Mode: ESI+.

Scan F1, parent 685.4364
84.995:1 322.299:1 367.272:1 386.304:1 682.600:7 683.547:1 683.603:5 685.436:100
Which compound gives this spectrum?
Ion formula C42H63NaO4P+; adduct and structure open. Another ion of the same compound would help confirm this. Retention time: 11.0 min.

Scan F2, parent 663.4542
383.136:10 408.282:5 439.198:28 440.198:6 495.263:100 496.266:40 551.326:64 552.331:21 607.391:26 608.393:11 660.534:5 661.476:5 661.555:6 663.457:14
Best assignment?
Ion formula C42H64O4P+; adduct and structure open. This scan alone may not settle the call. Retention time: 11.0 min.

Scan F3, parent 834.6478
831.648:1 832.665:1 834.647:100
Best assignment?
Best ion formula, uncertain: C47H89NNaO9+. Another ion of the same compound would help confirm this. Retention time: 11.1 min.

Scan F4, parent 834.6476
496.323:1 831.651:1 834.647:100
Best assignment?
Best ion formula, uncertain: C47H89NNaO9+. Another ion of the same compound would help confirm this. Retention time: 11.2 min.

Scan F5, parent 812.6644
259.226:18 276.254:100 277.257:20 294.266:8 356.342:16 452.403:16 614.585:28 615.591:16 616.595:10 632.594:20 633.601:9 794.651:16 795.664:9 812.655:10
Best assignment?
Likely the lipid HexCer 41:2;O3 (C47H89NO9, [M+H]+). Retention time: 11.2 min.
Peaks:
- 812.655 C47H90NO9+ (precursor)
- 794.651 C47H88NO8+ loss of H2O
- 616.595 C45H76+•
- 615.591 C38H79O5+
- 276.254 C15H34NO3+
- 259.226 C15H31O3+

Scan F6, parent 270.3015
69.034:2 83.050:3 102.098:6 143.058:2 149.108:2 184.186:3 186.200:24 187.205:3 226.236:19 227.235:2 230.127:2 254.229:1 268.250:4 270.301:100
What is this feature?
Fragments with one fitting formula: 69.034 C4H5O+. Retention time: 11.3 min.

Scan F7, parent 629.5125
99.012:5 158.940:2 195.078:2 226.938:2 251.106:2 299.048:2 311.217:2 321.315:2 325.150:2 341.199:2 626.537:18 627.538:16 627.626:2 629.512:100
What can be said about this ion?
Reads as inorganic or metal-containing ion. Retention time: 11.8 min.

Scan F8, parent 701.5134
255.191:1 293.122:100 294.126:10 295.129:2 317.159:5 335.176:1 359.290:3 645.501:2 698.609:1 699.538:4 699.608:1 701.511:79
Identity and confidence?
Formula candidates: C38H73N2O7S+ (80% of fragment height). Retention time: 12.1 min.

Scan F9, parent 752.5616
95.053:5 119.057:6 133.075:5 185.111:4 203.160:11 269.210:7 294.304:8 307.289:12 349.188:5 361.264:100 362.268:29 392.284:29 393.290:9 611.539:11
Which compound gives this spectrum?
Best ion formula, uncertain: C43H79NO7P+. This scan alone may not settle the call. Retention time: 12.1 min.
Peaks:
- 611.539 C41H71O3+

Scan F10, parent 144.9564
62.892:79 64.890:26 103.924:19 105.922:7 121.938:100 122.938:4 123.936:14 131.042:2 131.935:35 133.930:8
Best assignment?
Reads as inorganic or metal-containing ion. Retention time: 12.2 min.

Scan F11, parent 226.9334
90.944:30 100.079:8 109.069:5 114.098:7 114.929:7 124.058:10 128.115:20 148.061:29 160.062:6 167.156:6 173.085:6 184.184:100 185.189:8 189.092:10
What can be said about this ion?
Reads as inorganic or metal-containing ion. This scan alone may not settle the call. Retention time: 12.2 min.

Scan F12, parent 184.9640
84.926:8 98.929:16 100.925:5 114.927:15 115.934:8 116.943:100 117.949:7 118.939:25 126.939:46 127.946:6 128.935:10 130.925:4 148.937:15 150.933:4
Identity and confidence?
Reads as inorganic or metal-containing ion. Retention time: 12.3 min.

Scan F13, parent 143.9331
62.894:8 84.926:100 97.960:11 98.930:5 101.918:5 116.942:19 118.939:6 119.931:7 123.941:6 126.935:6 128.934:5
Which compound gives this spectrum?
Reads as inorganic or metal-containing ion. Retention time: 12.3 min.

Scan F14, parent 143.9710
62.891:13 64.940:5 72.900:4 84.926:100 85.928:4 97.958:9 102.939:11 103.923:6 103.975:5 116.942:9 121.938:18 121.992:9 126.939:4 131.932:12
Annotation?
Reads as inorganic or metal-containing ion. Retention time: 12.3 min.

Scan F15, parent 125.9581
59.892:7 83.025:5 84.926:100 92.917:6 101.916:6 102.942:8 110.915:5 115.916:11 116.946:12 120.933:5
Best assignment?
Reads as inorganic or metal-containing ion. Retention time: 12.4 min.

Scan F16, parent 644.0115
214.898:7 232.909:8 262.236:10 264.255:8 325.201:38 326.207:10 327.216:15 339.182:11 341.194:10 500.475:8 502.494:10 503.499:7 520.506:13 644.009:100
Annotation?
Reads as inorganic or metal-containing ion. This scan alone may not settle the call. Retention time: 12.4 min.

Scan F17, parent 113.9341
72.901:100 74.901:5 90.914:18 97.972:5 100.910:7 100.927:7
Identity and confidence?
Reads as inorganic or metal-containing ion. Retention time: 12.5 min.

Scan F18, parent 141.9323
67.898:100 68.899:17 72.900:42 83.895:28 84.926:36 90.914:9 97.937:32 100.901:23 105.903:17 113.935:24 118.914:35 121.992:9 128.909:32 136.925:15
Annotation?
Reads as inorganic or metal-containing ion. Retention time: 12.5 min.

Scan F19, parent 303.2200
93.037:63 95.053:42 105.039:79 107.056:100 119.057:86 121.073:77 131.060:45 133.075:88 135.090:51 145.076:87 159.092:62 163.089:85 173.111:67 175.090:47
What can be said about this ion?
Fragments with one fitting formula: 145.076 C9H9N2+. Retention time: 12.5 min.

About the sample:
Species: Sarcophyton glaucum
Instrument: maXis
Extract: dichloromethane-methanol (1:1)
Genotype: clade F
Material: soft coral tissue, dried
Method: C18 reverse phase, ESI positive, maXis
Latitude and longitude as deposited: 7.27 N, 134.53 E
Dataset: Sarcophyton coral samples from Palau
Tags: coral
Accession: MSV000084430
